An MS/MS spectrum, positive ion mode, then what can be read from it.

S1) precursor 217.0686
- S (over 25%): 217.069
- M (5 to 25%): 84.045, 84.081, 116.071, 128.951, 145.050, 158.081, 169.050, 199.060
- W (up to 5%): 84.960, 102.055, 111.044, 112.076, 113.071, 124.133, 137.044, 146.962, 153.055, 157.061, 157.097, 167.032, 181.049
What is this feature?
Mass differences fit 2 H2O to 181.049. Fragments with one fitting formula: 113.071 C5H9N2O+, 84.045 C4H6NO+. Retention 0.5 min.

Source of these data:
Species: Mus musculus
Mass spectrometer: Q Exactive
Study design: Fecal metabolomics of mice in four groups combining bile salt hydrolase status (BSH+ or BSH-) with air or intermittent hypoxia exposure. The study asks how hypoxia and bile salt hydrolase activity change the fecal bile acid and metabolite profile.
Material: feces
Dataset: IHCair BSH mouse fecal QE
Keywords: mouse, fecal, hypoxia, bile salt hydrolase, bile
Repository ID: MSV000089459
